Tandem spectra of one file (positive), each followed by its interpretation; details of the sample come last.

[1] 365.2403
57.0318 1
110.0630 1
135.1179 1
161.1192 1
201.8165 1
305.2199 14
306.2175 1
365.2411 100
Ion formula probably C18H34N2NaO4+. RT = 1.7 min.
Fragment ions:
57.0318: C3H5O+
135.1179: C10H15+
305.2199: C16H30N2NaO2+ (C2H4O2 lost)
365.2411: C18H34N2NaO4+ precursor

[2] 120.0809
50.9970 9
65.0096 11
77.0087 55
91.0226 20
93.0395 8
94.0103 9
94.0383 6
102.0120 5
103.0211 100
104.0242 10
Ion formula probably C8H10N+. Some main peaks are unassigned, so the spectrum may be mixed. RT = 1.5 min

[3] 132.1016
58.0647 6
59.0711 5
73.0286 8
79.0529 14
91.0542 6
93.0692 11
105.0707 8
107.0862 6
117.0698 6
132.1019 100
Likely formula C6H13NO2 ([M+H]+, ion C6H14NO2+). RT = 1.6 min

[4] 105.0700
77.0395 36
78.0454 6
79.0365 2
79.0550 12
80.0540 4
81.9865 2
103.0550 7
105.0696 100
Ion formula C8H9+; adduct and structure open. This scan alone may not settle the call. RT = 1.4 min.
Fragment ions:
77.0395: C6H5+ (C2H4 lost)
79.0550: C6H7+ (C2H2 lost)
105.0696: C8H9+ precursor

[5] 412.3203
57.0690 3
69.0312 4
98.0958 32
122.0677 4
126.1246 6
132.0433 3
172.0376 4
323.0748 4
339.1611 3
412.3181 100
Ion formula probably C27H42NO2+. RT = 1.6 min.
Fragment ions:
57.0690: C4H9+
98.0958: C6H12N+
132.0433: C8H6NO+
172.0376: C10H6NO2+
412.3181: C27H42NO2+ precursor

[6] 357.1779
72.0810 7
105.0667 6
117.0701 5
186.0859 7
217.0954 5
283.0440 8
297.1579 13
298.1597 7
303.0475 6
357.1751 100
Neutral losses: C2H4O2 to 297.1579. Low-mass fragments fit 117.0701 C9H9+, 72.0810 C4H10N+. Formula: undetermined. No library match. RT = 1.6 min

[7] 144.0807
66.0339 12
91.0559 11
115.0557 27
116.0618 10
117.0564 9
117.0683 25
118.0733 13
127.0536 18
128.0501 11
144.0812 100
Ion formula C10H10N+; adduct and structure open. RT = 1.4 min.
Fragment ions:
66.0339: C4H4N+ (C6H6 lost)
117.0683: C9H9+ (HCN lost)
127.0536: C10H7+ (NH3 lost)
128.0501: C9H6N+ (CH4 lost)
144.0812: C10H10N+ precursor

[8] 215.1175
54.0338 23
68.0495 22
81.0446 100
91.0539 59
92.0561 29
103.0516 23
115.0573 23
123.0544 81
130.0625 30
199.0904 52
Likely formula C13H14N2O ([M+H]+, ion C13H15N2O+). RT = 1.6 min.
Fragment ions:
54.0338: C3H4N+
68.0495: C4H6N+
81.0446: C4H5N2+
91.0539: C7H7+
123.0544: C6H7N2O+ (C7H8 lost)

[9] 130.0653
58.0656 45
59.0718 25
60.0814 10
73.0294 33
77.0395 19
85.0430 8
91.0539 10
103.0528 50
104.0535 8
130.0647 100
Ion formula C9H8N+; adduct and structure open. RT = 1.8 min

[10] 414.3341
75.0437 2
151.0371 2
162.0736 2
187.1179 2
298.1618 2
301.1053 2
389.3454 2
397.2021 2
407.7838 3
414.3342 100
Ion formula probably C27H44NO2+. This scan alone may not settle the call. RT = 1.7 min

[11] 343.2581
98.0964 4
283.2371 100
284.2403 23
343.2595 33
Ion formula probably C18H35N2O4+. RT = 1.7 min.
Fragment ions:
98.0964: C6H12N+
283.2371: C16H31N2O2+ (C2H4O2 lost)
343.2595: C18H35N2O4+ precursor

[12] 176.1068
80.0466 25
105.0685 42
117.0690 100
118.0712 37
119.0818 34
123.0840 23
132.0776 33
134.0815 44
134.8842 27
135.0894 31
Ion formula probably C11H14NO+. Some main peaks are unassigned, so the spectrum may be mixed. RT = 1.5 min

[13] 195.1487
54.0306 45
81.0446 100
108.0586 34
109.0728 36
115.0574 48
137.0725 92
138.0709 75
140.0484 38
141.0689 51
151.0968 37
Ion formula C11H19N2O+; adduct and structure open. This scan alone may not settle the call. Some main peaks are unassigned, so the spectrum may be mixed. RT = 1.7 min

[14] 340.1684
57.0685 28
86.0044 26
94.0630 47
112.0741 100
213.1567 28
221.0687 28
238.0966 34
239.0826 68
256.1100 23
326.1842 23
Low-mass fragments fit 57.0685 C4H9+. Formula: undetermined. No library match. RT = 1.5 min

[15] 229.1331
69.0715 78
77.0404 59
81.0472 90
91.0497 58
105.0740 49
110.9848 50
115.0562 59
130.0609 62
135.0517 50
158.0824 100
Ion formula probably C14H17N2O+. Some main peaks are unassigned, so the spectrum may be mixed. RT = 1.8 min

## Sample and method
Species: Antarctic bacteria
MS platform: Agilent QTOF
Medium: M1
Treatment: untreated control
Project: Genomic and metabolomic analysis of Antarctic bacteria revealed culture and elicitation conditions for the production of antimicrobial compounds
